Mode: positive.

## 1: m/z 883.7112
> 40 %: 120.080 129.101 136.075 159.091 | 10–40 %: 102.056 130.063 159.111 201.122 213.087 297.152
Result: Not annotated. Retention time: 345 s.

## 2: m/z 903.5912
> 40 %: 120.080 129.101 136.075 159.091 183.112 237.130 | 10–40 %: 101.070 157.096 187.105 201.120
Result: By mass alone: 101.070 C4H9N2O+. Retention time: 346 s.

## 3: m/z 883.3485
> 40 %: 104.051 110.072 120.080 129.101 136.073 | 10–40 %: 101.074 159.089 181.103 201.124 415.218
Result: By mass alone: 120.080 C8H10N+. Retention time: 347 s.

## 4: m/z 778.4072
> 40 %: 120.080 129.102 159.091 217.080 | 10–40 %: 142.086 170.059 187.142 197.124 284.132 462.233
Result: No confident match or formula. Retention time: 579 s.

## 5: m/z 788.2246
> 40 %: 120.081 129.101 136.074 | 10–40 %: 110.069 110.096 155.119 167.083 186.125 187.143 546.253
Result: By mass alone: 120.081 C8H10N+, 110.096 C7H12N+. Retention time: 582 s.

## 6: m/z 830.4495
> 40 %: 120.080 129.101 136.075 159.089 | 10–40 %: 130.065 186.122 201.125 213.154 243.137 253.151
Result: By mass alone: 130.065 C9H8N+. Retention time: 586 s.

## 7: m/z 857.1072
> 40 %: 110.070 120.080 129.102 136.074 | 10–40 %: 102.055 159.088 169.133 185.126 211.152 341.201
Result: By mass alone: 120.080 C8H10N+, 102.055 C4H8NO2+. Retention time: 587 s.

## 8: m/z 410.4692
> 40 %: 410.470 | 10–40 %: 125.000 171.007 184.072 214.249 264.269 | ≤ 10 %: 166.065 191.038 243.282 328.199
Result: No confident match or formula. Retention time: 665 s.

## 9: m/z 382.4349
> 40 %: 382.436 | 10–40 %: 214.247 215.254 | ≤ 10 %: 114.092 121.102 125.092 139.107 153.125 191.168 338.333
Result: By mass alone: 114.092 C6H12NO+. Retention time: 892 s.

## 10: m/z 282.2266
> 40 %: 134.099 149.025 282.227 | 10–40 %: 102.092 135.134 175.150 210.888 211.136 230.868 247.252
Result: No confident match or formula. Retention time: 1130 s.

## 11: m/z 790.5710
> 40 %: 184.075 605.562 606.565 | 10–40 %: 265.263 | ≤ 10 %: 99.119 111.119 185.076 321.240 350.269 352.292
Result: Unassigned. Retention time: 1134 s.

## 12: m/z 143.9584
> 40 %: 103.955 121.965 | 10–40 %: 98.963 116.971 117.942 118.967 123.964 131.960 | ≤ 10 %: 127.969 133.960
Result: Likely inorganic or metal-containing ion. Retention time: 1158 s.

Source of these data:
MS platform: maXis
Study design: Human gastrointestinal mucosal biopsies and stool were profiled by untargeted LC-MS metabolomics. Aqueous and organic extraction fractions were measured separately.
Sample: method: aqueous extract, maXis; run type: blank
Study: Human dataset
